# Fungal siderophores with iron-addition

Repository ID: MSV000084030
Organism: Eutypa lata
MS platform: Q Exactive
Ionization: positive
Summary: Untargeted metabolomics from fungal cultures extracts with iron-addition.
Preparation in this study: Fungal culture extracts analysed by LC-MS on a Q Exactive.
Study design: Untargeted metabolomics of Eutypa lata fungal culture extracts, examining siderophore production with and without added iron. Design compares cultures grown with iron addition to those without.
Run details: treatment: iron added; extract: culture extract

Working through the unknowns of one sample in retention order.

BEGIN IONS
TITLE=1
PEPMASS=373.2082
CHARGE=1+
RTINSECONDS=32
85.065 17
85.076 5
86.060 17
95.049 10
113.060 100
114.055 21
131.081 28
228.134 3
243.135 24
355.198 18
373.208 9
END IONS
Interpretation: Likely formula C16H28N4O6 ([M+H]+, ion C16H29N4O6+). (p = 0.90).
Assigned peaks: m/z 85.065 C5H9O+; m/z 85.076 C4H9N2+; m/z 86.060 C4H8NO+; m/z 95.049 C6H7O+; m/z 113.060 C6H9O2+; m/z 114.055 C5H8NO2+; m/z 131.081 C5H11N2O2+; m/z 355.198 C16H27N4O5+ loss of H2O; m/z 373.208 C16H29N4O6+ (precursor)
Chance of each structure for C16H28N4O6 [M+H]+: 18% CC(=CC(=O)N(O)CCCC(N)C(=O)NC1CCCN(O)C1=O)CCO (in silico); 4% CC(=CC(=O)N(O)CCCC1NC(=O)C(CCCNO)NC1=O)CCO (in silico); 78% none of these

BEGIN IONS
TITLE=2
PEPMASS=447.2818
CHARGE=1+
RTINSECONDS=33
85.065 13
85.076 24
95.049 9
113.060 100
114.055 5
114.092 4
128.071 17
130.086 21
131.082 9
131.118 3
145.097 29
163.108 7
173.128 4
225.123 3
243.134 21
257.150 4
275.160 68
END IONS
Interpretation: By mass alone: 163.108 C6H15N2O3+, 145.097 C6H13N2O2+, 131.082 C5H11N2O2+, 130.086 C6H12NO2+, 128.071 C6H10NO2+, 113.060 C6H9O2+, 95.049 C6H7O+, 85.076 C4H9N2+, 85.065 C5H9O+. Tentative formulas, best first: C20H39N4O7+, score 0.37. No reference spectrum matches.

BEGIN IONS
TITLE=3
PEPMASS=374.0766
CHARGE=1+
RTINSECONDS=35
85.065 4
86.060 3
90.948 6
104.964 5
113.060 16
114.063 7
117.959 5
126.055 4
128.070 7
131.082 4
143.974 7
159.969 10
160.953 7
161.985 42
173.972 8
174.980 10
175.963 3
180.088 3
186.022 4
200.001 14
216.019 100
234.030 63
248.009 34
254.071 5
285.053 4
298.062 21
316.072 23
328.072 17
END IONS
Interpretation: Likely iron adduct ion: FeC13H22N2O7+. (p = 0.54)
